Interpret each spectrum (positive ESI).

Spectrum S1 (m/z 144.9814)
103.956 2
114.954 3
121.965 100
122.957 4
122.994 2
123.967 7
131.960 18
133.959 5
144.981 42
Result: Reads as inorganic or metal-containing ion. Elutes at 652 s.

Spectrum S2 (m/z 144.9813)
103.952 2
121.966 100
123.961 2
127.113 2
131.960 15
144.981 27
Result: Reads as inorganic or metal-containing ion. Elutes at 653 s.

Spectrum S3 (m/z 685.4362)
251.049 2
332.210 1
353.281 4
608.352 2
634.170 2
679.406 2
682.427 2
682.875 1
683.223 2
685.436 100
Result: Composition C42H63NaO4P+; not identified further. Another ion of the same compound would help confirm this. Elutes at 651 s.

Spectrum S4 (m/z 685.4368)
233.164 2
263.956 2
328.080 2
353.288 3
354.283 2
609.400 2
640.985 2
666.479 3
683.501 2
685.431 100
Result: Composition C42H63NaO4P+; not identified further. Another ion of the same compound would help confirm this. Elutes at 654 s.

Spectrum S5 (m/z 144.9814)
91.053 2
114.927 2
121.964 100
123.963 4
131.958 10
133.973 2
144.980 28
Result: Reads as inorganic or metal-containing ion. Elutes at 651 s.

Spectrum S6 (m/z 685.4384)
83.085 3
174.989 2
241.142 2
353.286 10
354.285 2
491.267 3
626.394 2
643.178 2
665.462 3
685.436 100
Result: Tentative composition C42H63NaO4P+. Another ion of the same compound would help confirm this. Elutes at 653 s.

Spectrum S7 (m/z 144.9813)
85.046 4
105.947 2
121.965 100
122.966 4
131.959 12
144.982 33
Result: Reads as inorganic or metal-containing ion. Elutes at 650 s.

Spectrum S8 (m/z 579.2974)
460.233 17
462.226 16
463.206 18
476.259 18 C33H34NO2+
489.228 16 C31H29N4O2+ loss of C4H10O2
533.264 23
533.290 20 C34H37N4O2+ loss of CH2O2
561.286 100 C35H37N4O3+ loss of H2O
562.292 70
579.295 97 precursor
Result: Tentative composition C35H39N4O4+. Elutes at 654 s.

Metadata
Sample origin: Citrus sinensis
MS platform: maXis 4G
Preparation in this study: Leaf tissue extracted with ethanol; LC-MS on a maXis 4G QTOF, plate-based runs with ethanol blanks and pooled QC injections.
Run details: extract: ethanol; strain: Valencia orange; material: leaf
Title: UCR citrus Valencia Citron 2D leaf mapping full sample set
